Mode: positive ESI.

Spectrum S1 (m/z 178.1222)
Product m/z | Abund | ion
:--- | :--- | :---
178.1220 | 999 | precursor
119.0493 | 492 | C8H7O+
91.0546 | 162 | C7H7+
174.9849 | 125 | 
89.0601 | 124 | 
117.0912 | 101 | 
147.0438 | 85 | 
105.0339 | 57 | C7H5O+
120.0528 | 56 | 
163.0386 | 47 | 
155.9746 | 42 | 
120.0822 | 36 | 
172.9544 | 34 | 
161.0612 | 33 | 
ID: Ion formula C11H16NO+; adduct and structure open. This scan alone may not settle the call. Retention 89 s.

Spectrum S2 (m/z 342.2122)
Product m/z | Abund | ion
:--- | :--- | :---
181.0493 | 999 | C9H9O4+
103.0393 | 685 | C4H7O3+
89.0601 | 629 | C4H9O2+
297.1541 | 598 | C12H25O8+
87.0445 | 579 | C4H7O2+
133.0858 | 390 | 
140.0680 | 362 | 
175.0963 | 342 | C8H15O4+
283.1745 | 276 | C12H27O7+
177.1120 | 194 | C8H17O4+
131.0703 | 161 | C6H11O3+
269.1586 | 130 | C11H25O7+
298.1618 | 120 | 
279.1478 | 95 | 
ID: Best ion formula, uncertain: C14H32NO8+. Retention 89 s.

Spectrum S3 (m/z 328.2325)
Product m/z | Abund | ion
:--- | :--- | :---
283.1746 | 999 | C12H27O7+
89.0601 | 813 | C4H9O2+
133.0858 | 665 | 
177.1118 | 224 | C8H17O4+
284.1779 | 180 | 
328.2325 | 92 | precursor
134.0891 | 50 | 
195.1226 | 49 | C8H19O5+
90.0635 | 40 | 
239.1482 | 38 | 
ID: [M+NH4]+ of C14H30O7; best candidate, uncertain: CCOCCOCCOCCOCCOCCOCCO. Likely class: Organooxygen compounds. Retention 90 s.
Structure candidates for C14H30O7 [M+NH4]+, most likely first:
CCOCCOCCOCCOCCOCCOCCO: 0.62
none of these: 0.38

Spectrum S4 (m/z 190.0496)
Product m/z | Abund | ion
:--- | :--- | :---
162.0547 | 999 | C9H8NO2+
190.0495 | 942 | precursor
163.0582 | 120 | 
167.9767 | 106 | 
139.9819 | 66 | 
116.9662 | 32 | 
115.0391 | 28 | 
105.9632 | 20 | 
ID: Likely Kynurenic acid, O=C(O)c1cc(=O)c2ccccc2[nH]1 (C10H7NO3, [M+H]+). Likely class: Quinolines and derivatives. Retention 91 s.
Structure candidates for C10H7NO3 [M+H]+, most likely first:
Kynurenic acid, O=C(O)c1cc(=O)c2ccccc2[nH]1: 0.77
none of these: 0.23

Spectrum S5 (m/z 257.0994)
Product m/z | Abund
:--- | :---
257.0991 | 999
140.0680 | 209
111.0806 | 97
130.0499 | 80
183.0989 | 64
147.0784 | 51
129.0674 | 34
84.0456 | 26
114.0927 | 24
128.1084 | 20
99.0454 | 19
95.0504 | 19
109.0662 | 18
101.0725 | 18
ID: Best ion formula, uncertain: C10H18NaO6+. Another ion of the same compound would help confirm this. Retention 91 s.

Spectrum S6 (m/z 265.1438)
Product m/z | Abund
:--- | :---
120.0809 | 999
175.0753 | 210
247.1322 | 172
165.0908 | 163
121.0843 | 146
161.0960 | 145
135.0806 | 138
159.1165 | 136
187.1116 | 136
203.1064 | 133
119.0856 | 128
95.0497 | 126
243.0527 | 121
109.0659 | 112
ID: Precursor loses C6H10O4 to 119.0856. Fragments with one fitting formula: 159.1165 C12H15+, 135.0806 C9H11O+, 120.0809 C8H10N+, 119.0856 C9H11+, 95.0497 C6H7O+. Possible markers: 120.0809 (phenylalanine immonium). Formula: undetermined. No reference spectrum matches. Retention 92 s.

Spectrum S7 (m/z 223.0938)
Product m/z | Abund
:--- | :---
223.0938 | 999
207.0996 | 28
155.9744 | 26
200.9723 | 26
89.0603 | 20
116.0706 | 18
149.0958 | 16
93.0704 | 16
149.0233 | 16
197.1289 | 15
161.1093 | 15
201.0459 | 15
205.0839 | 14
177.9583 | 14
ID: Likely formula C10H16O4 ([M+Na]+, ion C10H16NaO4+). Retention 94 s.

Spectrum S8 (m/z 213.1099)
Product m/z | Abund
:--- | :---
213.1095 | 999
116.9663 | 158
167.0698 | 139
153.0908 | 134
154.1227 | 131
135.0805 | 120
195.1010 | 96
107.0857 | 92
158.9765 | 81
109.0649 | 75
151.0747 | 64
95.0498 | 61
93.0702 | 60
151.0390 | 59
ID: Best ion formula, uncertain: C9H18NaO4+. This spectrum alone may not be enough to confirm it. Retention 95 s.

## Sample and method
Source given for the study: environmental samples
Acquired on: Q Exactive
Preparation in this study: Surfaces swabbed with prewashed 50% ethanol swabs; extracts analyzed by LC-MS/MS on a Q Exactive in data-dependent mode.
Study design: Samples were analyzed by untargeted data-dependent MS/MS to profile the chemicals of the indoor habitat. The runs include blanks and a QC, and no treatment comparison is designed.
Extract: 50% ethanol swab
Setting: roommates apartment
Material: surface swab
Title: MS Human Habitat Group 4
MassIVE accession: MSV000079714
